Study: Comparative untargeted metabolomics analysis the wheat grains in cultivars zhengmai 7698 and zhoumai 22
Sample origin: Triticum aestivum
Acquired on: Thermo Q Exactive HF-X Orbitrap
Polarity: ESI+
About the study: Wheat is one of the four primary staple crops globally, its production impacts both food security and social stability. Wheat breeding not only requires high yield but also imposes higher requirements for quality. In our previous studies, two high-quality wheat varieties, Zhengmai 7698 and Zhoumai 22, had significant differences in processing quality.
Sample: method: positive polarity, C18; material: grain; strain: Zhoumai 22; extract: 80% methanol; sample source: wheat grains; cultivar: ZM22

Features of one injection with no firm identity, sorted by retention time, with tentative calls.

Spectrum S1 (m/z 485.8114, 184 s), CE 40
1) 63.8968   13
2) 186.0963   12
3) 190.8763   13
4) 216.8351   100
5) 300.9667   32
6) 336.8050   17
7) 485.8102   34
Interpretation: Likely inorganic or metal-containing ion.

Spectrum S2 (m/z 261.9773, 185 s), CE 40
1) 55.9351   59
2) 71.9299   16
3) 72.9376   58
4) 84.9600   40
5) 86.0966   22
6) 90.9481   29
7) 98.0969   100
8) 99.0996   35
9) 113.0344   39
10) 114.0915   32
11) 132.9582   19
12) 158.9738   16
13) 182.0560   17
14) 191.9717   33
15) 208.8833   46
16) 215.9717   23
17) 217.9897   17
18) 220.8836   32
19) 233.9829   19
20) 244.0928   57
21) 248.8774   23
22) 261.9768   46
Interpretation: Likely inorganic or metal-containing ion. The spectrum may be mixed.

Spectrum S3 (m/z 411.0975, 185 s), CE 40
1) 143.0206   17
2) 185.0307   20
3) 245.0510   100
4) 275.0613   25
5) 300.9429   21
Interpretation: Ranked ion formulas (unconfirmed): C16H19N4O7S+, score 0.15.

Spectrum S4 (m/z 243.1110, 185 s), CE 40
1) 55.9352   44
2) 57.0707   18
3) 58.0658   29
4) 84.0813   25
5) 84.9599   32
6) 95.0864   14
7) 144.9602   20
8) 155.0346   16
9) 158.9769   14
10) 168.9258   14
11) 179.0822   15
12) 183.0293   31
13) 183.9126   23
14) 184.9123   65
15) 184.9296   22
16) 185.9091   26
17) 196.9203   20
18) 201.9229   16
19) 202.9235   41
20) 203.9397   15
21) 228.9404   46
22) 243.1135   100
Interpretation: Composition C12H16N2NaO2+; not identified further. This ion alone may not settle the call. The spectrum may be mixed.

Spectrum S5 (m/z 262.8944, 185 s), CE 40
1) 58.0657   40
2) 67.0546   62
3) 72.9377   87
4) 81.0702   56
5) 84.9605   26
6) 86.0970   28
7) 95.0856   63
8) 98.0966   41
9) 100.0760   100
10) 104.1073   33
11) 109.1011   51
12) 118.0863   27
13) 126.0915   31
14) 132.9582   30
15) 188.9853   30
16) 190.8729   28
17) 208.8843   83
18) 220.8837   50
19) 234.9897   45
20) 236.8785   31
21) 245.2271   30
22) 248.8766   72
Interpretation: Precursor loses C2H2O to 220.8837. Fragments with one fitting formula: 58.0657 C3H8N+. The spectrum may be mixed.

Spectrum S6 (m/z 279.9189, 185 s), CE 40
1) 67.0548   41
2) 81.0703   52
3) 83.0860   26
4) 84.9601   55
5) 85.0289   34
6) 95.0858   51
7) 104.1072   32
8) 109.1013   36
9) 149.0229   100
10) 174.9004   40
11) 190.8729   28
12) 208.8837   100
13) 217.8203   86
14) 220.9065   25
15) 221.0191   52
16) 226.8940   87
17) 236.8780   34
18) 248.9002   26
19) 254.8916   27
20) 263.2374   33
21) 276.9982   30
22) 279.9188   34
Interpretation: Fragments with one fitting formula: 67.0548 C5H7+. The spectrum may be mixed.

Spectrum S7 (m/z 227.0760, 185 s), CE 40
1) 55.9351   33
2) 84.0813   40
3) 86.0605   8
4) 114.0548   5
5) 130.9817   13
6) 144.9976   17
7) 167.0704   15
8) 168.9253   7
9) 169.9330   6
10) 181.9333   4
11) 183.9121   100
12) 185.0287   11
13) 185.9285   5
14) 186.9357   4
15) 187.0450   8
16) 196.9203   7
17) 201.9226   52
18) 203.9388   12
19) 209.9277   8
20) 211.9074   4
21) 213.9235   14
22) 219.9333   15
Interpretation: Fragments with one fitting formula: 86.0605 C4H8NO+. The spectrum may be mixed.

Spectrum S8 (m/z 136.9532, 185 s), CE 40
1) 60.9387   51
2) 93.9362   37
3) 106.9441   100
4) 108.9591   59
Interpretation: Likely inorganic or metal-containing ion. The spectrum may be mixed.

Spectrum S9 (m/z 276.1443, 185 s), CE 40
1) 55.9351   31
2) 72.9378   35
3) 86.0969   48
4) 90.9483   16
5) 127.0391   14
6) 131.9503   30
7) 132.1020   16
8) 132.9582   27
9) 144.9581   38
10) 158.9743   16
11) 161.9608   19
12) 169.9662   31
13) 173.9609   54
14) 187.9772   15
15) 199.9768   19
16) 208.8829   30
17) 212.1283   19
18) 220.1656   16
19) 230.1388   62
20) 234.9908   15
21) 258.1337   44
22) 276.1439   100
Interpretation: Tentative composition C12H22NO6+. The spectrum may be mixed.

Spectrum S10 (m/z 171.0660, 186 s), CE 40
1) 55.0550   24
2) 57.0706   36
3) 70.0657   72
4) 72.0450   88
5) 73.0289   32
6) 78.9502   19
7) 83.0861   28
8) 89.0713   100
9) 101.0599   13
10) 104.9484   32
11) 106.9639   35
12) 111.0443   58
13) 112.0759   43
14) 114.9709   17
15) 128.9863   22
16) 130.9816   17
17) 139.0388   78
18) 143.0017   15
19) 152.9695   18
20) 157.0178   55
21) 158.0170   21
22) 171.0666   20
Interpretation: Precursor loses C2H4O2 to 111.0443. Fragments with one fitting formula: 111.0443 C6H7O2+, 101.0599 C5H9O2+, 89.0713 C3H9N2O+, 83.0861 C6H11+, 73.0289 C3H5O2+, 57.0706 C4H9+, 55.0550 C4H7+. The spectrum may be mixed.

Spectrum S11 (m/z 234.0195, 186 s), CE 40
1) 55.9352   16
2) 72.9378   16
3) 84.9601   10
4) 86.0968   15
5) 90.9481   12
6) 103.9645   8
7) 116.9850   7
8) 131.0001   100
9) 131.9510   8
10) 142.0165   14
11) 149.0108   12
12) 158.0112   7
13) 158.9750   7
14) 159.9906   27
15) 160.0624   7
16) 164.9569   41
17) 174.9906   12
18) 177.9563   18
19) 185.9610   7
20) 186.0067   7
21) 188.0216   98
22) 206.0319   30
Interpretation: Unknown. The spectrum may be mixed.

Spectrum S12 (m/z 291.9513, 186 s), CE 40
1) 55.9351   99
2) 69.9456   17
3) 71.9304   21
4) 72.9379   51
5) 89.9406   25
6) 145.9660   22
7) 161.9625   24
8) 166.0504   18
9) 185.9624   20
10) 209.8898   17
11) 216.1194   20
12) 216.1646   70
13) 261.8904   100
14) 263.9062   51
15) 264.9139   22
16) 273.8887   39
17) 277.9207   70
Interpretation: Likely inorganic or metal-containing ion. The spectrum may be mixed.

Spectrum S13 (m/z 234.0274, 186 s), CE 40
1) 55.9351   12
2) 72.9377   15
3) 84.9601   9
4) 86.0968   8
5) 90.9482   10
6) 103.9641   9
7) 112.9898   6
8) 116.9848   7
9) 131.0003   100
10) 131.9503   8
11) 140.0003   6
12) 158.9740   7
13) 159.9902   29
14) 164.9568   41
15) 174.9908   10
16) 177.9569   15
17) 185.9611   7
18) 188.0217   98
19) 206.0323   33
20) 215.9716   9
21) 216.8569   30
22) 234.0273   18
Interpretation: Precursor loses CO to 206.0323, CH2O2 to 188.0217.

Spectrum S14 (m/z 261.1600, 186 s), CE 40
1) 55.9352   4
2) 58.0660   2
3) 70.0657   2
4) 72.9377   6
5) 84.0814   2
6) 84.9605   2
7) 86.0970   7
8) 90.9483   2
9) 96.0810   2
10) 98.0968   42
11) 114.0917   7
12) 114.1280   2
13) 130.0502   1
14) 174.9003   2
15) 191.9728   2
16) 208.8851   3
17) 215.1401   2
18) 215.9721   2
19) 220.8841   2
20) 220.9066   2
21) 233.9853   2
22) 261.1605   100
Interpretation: Ranked ion formulas (unconfirmed): C15H21N2O2+, score 0.59. The first would be C15H20N2O2 as [M+H]+. Assuming C15H21N2O2+: assigned ions: 114.1280 C7H16N+, 114.0917 C6H12NO+, 98.0968 C6H12N+, 96.0810 C6H10N+, 86.0970 C5H12N+, 84.0814 C5H10N+, 70.0657 C4H8N+.

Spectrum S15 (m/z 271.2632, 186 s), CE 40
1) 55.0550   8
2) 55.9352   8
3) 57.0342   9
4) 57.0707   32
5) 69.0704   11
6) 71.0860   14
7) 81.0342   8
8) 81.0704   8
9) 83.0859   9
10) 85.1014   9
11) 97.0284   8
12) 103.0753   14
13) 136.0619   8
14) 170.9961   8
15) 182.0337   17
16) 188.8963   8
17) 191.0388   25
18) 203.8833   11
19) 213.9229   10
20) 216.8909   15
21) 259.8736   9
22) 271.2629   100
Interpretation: Likely formula C17H34O2 ([M+H]+, ion C17H35O2+).

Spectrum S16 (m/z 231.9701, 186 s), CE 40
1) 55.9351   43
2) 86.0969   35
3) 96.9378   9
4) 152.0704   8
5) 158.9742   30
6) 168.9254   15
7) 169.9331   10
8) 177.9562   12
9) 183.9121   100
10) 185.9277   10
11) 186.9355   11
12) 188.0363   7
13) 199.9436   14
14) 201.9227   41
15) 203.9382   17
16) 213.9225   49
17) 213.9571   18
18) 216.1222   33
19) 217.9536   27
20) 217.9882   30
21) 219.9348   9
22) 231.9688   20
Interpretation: Likely inorganic or metal-containing ion. The spectrum may be mixed.

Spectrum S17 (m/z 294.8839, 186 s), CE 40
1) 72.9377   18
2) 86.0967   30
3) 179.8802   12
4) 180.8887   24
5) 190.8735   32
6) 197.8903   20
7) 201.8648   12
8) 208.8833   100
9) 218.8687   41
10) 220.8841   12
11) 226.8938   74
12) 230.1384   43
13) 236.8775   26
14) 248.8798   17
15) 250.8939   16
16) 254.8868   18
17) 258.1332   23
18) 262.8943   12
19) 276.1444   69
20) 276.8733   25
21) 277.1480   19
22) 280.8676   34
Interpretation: Probably not a sample metabolite as such: iron adduct ion, Fe2C4H7O8+. The spectrum may be mixed.

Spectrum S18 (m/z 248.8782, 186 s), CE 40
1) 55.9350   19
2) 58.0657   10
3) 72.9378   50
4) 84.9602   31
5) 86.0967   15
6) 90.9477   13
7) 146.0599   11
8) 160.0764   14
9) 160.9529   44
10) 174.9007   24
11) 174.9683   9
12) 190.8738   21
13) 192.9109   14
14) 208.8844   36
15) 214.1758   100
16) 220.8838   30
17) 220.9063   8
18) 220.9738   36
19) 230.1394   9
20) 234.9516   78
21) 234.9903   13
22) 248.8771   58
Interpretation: Likely inorganic or metal-containing ion. The spectrum may be mixed.

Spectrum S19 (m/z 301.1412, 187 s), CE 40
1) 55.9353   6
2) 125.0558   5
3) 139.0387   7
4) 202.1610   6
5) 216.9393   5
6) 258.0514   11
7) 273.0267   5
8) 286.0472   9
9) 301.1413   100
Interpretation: Composition C16H22NaO4+; not identified further. This ion alone may not settle the call.

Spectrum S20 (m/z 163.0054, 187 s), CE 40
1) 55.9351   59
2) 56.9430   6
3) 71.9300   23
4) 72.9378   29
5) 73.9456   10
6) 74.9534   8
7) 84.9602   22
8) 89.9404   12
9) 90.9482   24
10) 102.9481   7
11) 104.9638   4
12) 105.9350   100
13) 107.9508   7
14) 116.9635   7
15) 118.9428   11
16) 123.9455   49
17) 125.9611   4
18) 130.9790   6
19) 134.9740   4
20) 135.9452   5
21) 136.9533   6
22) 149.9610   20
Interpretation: Likely inorganic or metal-containing ion. The spectrum may be mixed.

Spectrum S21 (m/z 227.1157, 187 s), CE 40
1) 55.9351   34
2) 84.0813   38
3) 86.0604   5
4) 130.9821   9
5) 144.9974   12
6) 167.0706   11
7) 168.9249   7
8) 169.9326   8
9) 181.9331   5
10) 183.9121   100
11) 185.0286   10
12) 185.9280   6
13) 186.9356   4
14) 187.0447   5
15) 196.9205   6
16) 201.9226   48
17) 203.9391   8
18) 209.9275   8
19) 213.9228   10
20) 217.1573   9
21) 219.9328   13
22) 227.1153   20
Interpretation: Likely inorganic or metal-containing ion. The spectrum may be mixed.

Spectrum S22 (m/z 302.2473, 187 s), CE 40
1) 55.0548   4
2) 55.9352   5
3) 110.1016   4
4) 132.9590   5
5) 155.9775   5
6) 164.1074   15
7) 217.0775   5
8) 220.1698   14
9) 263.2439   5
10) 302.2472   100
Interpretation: Tentative composition C20H32NO+.
Peak formulas, by exact mass: 55.0548: C4H7+ | 164.1074: C10H14NO+ | 220.1698: C14H22NO+ loss of C6H10 | 302.2472: precursor
